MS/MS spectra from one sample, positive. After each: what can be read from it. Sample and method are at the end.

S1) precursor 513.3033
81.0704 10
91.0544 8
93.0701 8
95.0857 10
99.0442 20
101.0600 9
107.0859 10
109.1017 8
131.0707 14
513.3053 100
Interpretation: By mass alone: 131.0707 C6H11O3+, 109.1017 C8H13+, 107.0859 C8H11+, 101.0600 C5H9O2+, 99.0442 C5H7O2+, 95.0857 C7H11+, 93.0701 C7H9+, 91.0544 C7H7+, 81.0704 C6H9+. Elutes at 10.0 min.

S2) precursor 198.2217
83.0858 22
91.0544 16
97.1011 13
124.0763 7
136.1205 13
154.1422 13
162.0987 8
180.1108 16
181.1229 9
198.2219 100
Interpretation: Tentative composition C13H28N+. Elutes at 8.0 min.

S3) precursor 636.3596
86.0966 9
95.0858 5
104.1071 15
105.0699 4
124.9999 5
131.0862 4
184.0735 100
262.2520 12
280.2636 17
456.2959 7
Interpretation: By mass alone: 104.1071 C5H14NO+, 86.0966 C5H12N+. Elutes at 8.3 min.

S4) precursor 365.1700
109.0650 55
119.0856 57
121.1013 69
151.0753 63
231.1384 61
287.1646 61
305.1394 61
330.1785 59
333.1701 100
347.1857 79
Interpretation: Ion formula C14H31NaO7P+; adduct and structure open. Class: Organic phosphoric acids and derivatives. Another ion of the same compound would help confirm this. Elutes at 8.1 min.
Assigned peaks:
m/z 151.0753 C9H11O2+
m/z 121.1013 C9H13+
m/z 119.0856 C9H11+
m/z 109.0650 C7H9O+

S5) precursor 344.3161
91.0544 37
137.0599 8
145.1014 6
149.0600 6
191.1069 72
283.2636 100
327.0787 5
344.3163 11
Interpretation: Tentative composition C20H42NO3+. Elutes at 10.1 min.
Assigned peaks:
m/z 344.3163 C20H42NO3+ precursor
m/z 283.2636 C18H35O2+ (loss of C2H7NO)
m/z 145.1014 C11H13+
m/z 91.0544 C7H7+

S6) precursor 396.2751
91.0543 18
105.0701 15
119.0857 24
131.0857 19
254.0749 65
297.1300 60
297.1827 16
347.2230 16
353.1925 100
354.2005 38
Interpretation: C22H38NO5+; most likely C22H34O5 as [M+NH4]+. No structure assigned. Elutes at 9.3 min.

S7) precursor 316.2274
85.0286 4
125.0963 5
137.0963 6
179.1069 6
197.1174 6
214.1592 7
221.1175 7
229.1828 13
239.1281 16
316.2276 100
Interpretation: Tentative composition C20H30NO2+. Elutes at 5.9 min.
Assigned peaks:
m/z 316.2276 C20H30NO2+ precursor
m/z 229.1828 C16H23N+•
m/z 214.1592 C15H20N+
m/z 179.1069 C11H15O2+
m/z 137.0963 C9H13O+
m/z 125.0963 C8H13O+
m/z 85.0286 C4H5O2+

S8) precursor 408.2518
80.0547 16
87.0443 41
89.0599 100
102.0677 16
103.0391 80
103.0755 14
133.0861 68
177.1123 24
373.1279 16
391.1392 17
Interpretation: By mass alone: 133.0861 C6H13O3+, 103.0755 C5H11O2+, 103.0391 C4H7O3+, 89.0599 C4H9O2+, 87.0443 C4H7O2+. Elutes at 5.0 min.

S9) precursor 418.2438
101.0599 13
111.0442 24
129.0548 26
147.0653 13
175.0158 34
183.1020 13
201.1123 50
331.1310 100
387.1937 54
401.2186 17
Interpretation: Ion formula C20H36NO8+; adduct and structure open. Much of the strong signal is not assigned to this ion. Elutes at 9.4 min.

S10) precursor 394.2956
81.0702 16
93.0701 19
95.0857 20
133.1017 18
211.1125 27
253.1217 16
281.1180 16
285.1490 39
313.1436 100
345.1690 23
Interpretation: Tentative composition C23H40NO4+. Much of the strong signal is not assigned to this ion. Elutes at 10.0 min.

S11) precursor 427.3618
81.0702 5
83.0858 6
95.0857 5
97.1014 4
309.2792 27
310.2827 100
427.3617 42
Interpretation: Ion formula C25H48NO4+; adduct and structure open. The selected precursor is its M+1 isotope peak. Elutes at 10.2 min.

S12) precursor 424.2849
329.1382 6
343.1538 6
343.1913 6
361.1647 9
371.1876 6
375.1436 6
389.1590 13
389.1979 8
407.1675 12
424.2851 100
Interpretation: Not annotated. Elutes at 6.9 min.

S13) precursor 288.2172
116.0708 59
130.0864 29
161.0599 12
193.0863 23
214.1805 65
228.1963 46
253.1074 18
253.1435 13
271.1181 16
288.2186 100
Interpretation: Ion formula C15H30NO4+; adduct and structure open. This scan alone may not settle the call. Elutes at 5.6 min.
Assigned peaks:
m/z 288.2186 C15H30NO4+ precursor
m/z 228.1963 C13H26NO2+ (loss of C2H4O2)
m/z 214.1805 C12H24NO2+ (loss of C3H6O2)
m/z 130.0864 C6H12NO2+
m/z 116.0708 C5H10NO2+

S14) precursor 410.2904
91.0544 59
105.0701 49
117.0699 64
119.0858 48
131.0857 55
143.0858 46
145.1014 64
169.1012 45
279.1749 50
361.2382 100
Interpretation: C23H40NO5+; most likely C23H36O5 as [M+NH4]+. No structure assigned. Elutes at 10.1 min.
Assigned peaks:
m/z 361.2382 C22H33O4+ (loss of CH7NO)
m/z 279.1749 C20H23O+
m/z 169.1012 C13H13+
m/z 145.1014 C11H13+
m/z 143.0858 C11H11+
m/z 131.0857 C10H11+
m/z 119.0858 C9H11+
m/z 117.0699 C9H9+
m/z 105.0701 C8H9+
m/z 91.0544 C7H7+

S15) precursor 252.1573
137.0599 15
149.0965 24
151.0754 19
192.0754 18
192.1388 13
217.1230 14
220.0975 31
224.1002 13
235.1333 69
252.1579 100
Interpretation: Ion formula C12H23NNaO3+; adduct and structure open. Another ion of the same compound would help confirm this. Elutes at 7.3 min.

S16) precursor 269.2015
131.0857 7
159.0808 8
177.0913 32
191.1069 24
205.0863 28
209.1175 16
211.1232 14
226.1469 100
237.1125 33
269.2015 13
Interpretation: C18H25N2+; most likely C18H24N2 as [M+H]+. No structure assigned. Much of the strong signal is not assigned to this ion. Elutes at 6.3 min.

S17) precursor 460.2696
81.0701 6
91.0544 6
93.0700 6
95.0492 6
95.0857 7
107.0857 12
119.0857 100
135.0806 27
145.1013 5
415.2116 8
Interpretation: Tentative composition C26H38NO6+. Elutes at 9.6 min.
Assigned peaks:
m/z 415.2116 C24H31O6+ (loss of C2H7N)
m/z 145.1013 C11H13+
m/z 135.0806 C9H11O+
m/z 119.0857 C9H11+
m/z 107.0857 C8H11+
m/z 95.0857 C7H11+
m/z 95.0492 C6H7O+
m/z 93.0700 C7H9+
m/z 91.0544 C7H7+
m/z 81.0701 C6H9+

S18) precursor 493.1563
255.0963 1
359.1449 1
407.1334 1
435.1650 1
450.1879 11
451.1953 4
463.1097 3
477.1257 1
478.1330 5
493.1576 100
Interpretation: Tentative composition C30H22FN2O4+. Elutes at 9.6 min.

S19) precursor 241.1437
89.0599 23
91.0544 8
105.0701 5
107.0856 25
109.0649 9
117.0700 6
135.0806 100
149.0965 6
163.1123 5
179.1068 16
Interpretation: [M+H]+ of C13H20O4; a weak lead is 2-[2-[2-(3-methylphenoxy)ethoxy]ethoxy]ethanol, Cc1cccc(OCCOCCOCCO)c1 or something close to it. Elutes at 6.8 min.
Possible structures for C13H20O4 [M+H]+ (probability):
2-[2-[2-(3-methylphenoxy)ethoxy]ethoxy]ethanol, Cc1cccc(OCCOCCOCCO)c1 (9%)
2-[2-[2-(4-methylphenoxy)ethoxy]ethoxy]ethanol, Cc1ccc(OCCOCCOCCO)cc1 (8%)
not listed (83%)
Assigned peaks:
m/z 179.1068 C11H15O2+ (loss of C2H6O2)
m/z 163.1123 C11H15O+ (loss of C2H6O3)
m/z 149.0965 C10H13O+ (loss of C3H8O3)
m/z 135.0806 C9H11O+
m/z 117.0700 C9H9+
m/z 109.0649 C7H9O+
m/z 107.0856 C8H11+
m/z 105.0701 C8H9+
m/z 91.0544 C7H7+
m/z 89.0599 C4H9O2+

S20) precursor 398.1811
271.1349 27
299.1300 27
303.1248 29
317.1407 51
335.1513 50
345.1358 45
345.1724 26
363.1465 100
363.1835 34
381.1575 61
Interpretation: Ion formula C19H28NO8+; adduct and structure open. This scan alone may not settle the call. Elutes at 5.5 min.

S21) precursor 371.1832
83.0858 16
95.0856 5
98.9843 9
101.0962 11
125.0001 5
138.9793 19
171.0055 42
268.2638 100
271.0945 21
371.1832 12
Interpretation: Ion formula C20H28NaO5+; adduct and structure open. Another ion of the same compound would help confirm this. Much of the strong signal is not assigned to this ion. Elutes at 9.5 min.

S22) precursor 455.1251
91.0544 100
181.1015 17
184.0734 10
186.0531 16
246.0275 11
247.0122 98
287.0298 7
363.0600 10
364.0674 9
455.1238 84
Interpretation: By mass alone: 91.0544 C7H7+. Ranked ion formulas (unconfirmed): C21H24N2NaO6S+ (91% of fragment height). Elutes at 8.8 min.

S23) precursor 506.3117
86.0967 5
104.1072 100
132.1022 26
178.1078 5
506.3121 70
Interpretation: Tentative composition C28H44NO7+. Elutes at 9.1 min.
Assigned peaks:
m/z 506.3121 C28H44NO7+ precursor
m/z 178.1078 C7H16NO4+
m/z 132.1022 C6H14NO2+
m/z 104.1072 C5H14NO+
m/z 86.0967 C5H12N+

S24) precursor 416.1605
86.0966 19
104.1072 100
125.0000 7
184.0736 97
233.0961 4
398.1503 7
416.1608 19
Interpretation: By mass alone: 104.1072 C5H14NO+, 86.0966 C5H12N+. Ranked ion formulas (unconfirmed): C20H28NNaO5P+ (95% of fragment height). Elutes at 5.3 min.

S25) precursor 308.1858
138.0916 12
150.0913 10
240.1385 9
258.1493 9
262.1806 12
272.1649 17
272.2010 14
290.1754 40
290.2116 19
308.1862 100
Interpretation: C17H26NO4+; most likely C17H25NO4 as [M+H]+. No structure assigned. Elutes at 5.1 min.
Assigned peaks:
m/z 308.1862 C17H26NO4+ precursor
m/z 290.1754 C17H24NO3+ (loss of H2O)
m/z 272.1649 C17H22NO2+ (loss of 2 H2O)
m/z 262.1806 C16H24NO2+ (loss of CH2O2)
m/z 258.1493 C16H20NO2+ (loss of CH6O2)
m/z 240.1385 C16H18NO+ (loss of CH8O3)
m/z 150.0913 C9H12NO+
m/z 138.0916 C8H12NO+

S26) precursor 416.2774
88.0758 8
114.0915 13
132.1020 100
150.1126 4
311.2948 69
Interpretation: Tentative composition C23H39NNaO4+. Another ion of the same compound would help confirm this. Elutes at 10.3 min.
Assigned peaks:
m/z 311.2948 C20H39O2+
m/z 150.1126 C6H16NO3+
m/z 132.1020 C6H14NO2+
m/z 114.0915 C6H12NO+
m/z 88.0758 C4H10NO+

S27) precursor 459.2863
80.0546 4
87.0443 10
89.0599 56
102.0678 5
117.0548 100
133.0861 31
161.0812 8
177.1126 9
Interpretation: By mass alone: 161.0812 C7H13O4+, 133.0861 C6H13O3+, 117.0548 C5H9O3+, 89.0599 C4H9O2+, 87.0443 C4H7O2+. Ranked ion formulas (unconfirmed): C24H44O6P+ (83% of fragment height). Elutes at 5.7 min.

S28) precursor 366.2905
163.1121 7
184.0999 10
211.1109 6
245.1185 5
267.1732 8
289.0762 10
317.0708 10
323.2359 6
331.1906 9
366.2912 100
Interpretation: By mass alone: 163.1121 C11H15O+. Elutes at 9.2 min.

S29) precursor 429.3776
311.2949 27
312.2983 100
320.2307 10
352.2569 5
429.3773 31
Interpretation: Tentative composition C25H50NO4+. The selected precursor is its M+1 isotope peak. Elutes at 10.5 min.

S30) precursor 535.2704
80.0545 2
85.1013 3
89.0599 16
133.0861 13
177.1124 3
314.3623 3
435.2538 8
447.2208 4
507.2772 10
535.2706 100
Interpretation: By mass alone: 133.0861 C6H13O3+, 89.0599 C4H9O2+, 85.1013 C6H13+. Ranked ion formulas (unconfirmed): C27H44NaO7S+ (74% of fragment height). Elutes at 11.5 min.

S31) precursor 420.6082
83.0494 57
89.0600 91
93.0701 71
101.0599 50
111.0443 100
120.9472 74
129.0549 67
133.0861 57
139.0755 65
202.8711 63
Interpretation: By mass alone: 139.0755 C8H11O2+, 133.0861 C6H13O3+, 129.0549 C6H9O3+, 111.0443 C6H7O2+, 101.0599 C5H9O2+, 93.0701 C7H9+, 89.0600 C4H9O2+, 83.0494 C5H7O+. Elutes at 5.7 min.

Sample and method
Source given for the study: Ocean Environmental Samples
Instrument: Q Exactive
Method: Q Exactive
Data set: 220420 EcoHABMBARI0421 EnvMetabOrbi
Tags: Ocean
Accession: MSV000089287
